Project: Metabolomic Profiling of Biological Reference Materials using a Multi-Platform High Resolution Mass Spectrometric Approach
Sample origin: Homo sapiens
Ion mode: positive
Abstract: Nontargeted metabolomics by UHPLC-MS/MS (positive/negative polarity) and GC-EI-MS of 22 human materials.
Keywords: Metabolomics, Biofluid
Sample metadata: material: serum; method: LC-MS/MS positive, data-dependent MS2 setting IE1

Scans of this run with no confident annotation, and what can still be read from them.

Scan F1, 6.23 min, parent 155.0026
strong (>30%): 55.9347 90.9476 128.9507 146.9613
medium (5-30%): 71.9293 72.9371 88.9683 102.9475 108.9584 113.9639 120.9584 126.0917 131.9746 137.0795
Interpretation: Likely inorganic or metal-containing ion.

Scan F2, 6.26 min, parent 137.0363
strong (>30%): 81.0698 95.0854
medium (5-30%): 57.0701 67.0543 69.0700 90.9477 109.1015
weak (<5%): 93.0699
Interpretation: Neutral losses: HPO3 to 57.0701. By mass alone: 69.0700 C5H9+, 57.0701 C4H9+.

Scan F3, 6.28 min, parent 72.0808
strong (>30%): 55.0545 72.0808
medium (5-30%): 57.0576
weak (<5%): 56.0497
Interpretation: Likely formula C4H9N ([M+H]+, ion C4H10N+).
Peak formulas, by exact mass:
- 72.0808 precursor
- 56.0497 C3H6N+ (loss of CH4)
- 55.0545 C4H7+ (loss of NH3)
Possible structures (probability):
- Pyrrolidine, C1CCNC1 as [M+H]+ (0.19)
- 1-amino-2-methylpropan-2-ol, CC(C)(O)CN as [M+H-H2O]+ (0.05)
- other (0.76)

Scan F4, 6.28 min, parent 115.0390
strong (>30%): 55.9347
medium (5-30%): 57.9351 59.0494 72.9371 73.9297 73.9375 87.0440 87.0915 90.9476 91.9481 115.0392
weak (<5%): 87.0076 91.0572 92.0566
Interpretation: Ion formula C5H7O3+; adduct and structure open. A better scan would help confirm this. Some main peaks are unassigned, so the spectrum may be mixed.

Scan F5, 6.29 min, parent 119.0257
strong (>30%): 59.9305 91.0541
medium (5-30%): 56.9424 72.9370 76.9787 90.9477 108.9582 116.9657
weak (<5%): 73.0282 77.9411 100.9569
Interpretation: Likely inorganic or metal-containing ion.

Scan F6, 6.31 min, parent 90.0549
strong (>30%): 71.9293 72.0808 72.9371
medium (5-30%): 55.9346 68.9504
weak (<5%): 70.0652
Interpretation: Tentative composition C3H8NO2+. Some main peaks are unassigned, so the spectrum may be mixed.

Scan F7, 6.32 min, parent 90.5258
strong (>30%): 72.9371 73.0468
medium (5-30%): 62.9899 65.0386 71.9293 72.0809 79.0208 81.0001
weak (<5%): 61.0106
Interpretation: No confident match or formula.

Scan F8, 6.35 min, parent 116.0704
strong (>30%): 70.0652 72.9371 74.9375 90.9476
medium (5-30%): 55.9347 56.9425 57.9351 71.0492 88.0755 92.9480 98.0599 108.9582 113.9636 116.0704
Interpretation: [M+H]+ of C5H9NO2, probably Proline, O=C(O)C1CCCN1. Some main peaks are unassigned, so the spectrum may be mixed.

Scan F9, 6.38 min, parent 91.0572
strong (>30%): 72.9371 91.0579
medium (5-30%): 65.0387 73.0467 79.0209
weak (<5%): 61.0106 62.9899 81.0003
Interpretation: Neutral losses: H2O to 73.0467.

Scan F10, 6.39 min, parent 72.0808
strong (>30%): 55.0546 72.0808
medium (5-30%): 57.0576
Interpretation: Likely formula C4H9N ([M+H]+, ion C4H10N+).
Peak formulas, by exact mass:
- 72.0808 precursor
- 55.0546 C4H7+ (loss of NH3)
Possible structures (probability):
- Pyrrolidine, C1CCNC1 as [M+H]+ (0.38)
- 1-amino-2-methylpropan-2-ol, CC(C)(O)CN as [M+H-H2O]+ (0.05)
- other (0.57)

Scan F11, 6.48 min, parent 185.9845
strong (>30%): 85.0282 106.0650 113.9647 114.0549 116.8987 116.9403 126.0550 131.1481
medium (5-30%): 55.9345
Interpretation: Reads as iron adduct ion (FeC5H8NO3+). A better scan would help confirm this.

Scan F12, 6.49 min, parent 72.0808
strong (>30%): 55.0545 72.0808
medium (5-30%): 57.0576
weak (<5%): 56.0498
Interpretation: Likely formula C4H9N ([M+H]+, ion C4H10N+).
Peak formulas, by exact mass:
- 72.0808 precursor
- 56.0498 C3H6N+ (loss of CH4)
- 55.0545 C4H7+ (loss of NH3)
Possible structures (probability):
- Pyrrolidine, C1CCNC1 as [M+H]+ (0.19)
- 1-amino-2-methylpropan-2-ol, CC(C)(O)CN as [M+H-H2O]+ (0.05)
- other (0.76)

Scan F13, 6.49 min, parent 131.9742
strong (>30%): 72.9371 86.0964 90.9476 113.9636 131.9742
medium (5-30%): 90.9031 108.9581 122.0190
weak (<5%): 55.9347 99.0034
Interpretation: Likely inorganic or metal-containing ion.

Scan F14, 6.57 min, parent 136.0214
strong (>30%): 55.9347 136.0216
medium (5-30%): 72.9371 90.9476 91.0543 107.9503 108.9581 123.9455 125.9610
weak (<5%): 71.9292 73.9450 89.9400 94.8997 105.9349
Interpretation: Likely inorganic or metal-containing ion.

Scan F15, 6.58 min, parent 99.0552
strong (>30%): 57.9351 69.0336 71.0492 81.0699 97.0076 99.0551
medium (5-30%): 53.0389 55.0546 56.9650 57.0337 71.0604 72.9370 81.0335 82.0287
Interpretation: Ion formula C4H7N2O+; adduct and structure open.

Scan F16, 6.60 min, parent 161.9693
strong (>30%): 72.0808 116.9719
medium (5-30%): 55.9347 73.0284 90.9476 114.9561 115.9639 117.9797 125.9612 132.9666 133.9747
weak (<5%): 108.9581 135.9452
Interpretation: Likely inorganic or metal-containing ion.

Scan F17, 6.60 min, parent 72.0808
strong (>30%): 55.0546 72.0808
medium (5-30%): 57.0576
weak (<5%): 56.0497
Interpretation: Likely formula C4H9N ([M+H]+, ion C4H10N+).
Peak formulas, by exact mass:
- 72.0808 precursor
- 56.0497 C3H6N+ (loss of CH4)
- 55.0546 C4H7+ (loss of NH3)
Possible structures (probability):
- Pyrrolidine, C1CCNC1 as [M+H]+ (0.19)
- 1-amino-2-methylpropan-2-ol, CC(C)(O)CN as [M+H-H2O]+ (0.05)
- other (0.76)

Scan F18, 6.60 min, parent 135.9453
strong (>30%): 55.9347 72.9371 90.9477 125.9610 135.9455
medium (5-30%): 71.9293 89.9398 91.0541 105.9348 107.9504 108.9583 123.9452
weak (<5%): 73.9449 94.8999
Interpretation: Likely inorganic or metal-containing ion.

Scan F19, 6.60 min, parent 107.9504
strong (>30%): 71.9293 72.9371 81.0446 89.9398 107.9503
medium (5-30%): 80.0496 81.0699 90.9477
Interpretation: Likely inorganic or metal-containing ion.

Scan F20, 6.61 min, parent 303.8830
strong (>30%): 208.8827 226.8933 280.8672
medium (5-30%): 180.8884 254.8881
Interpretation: Likely inorganic or metal-containing ion.

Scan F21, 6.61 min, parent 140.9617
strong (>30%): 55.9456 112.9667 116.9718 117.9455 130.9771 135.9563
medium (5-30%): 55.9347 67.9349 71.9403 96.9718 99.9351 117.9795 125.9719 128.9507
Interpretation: Likely inorganic or metal-containing ion.

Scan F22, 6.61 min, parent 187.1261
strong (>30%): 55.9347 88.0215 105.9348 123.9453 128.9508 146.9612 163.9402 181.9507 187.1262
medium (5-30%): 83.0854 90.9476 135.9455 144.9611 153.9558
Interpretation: Ion formula C9H19N2S+; adduct and structure open. A better scan would help confirm this. Some main peaks are unassigned, so the spectrum may be mixed.

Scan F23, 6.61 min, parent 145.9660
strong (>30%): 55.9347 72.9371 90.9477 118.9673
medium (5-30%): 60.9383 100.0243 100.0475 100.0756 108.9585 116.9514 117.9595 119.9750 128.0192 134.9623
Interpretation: Likely inorganic or metal-containing ion.

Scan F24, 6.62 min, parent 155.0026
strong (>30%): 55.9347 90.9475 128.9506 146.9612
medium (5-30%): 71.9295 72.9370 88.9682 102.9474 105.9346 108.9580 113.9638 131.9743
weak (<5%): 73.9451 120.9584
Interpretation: Likely inorganic or metal-containing ion.

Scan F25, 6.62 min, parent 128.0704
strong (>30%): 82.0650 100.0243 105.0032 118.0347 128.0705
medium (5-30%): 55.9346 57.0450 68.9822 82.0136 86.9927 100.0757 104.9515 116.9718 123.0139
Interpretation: Tentative composition C6H10NO2+.

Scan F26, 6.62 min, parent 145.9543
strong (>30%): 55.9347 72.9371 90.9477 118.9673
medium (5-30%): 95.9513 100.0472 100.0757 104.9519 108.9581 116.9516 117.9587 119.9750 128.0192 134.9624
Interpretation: Likely inorganic or metal-containing ion.

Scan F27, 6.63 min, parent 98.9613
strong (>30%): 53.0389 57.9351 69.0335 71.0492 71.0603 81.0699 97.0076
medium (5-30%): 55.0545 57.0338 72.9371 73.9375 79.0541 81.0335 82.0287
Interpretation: Unknown.

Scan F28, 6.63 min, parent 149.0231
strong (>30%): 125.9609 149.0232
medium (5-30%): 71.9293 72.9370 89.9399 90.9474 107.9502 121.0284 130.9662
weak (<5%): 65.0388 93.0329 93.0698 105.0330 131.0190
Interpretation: Likely inorganic or metal-containing ion.

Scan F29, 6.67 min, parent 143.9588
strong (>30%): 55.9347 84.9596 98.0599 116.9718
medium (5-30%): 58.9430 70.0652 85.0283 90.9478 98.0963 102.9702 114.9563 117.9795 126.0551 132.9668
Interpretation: Likely inorganic or metal-containing ion.
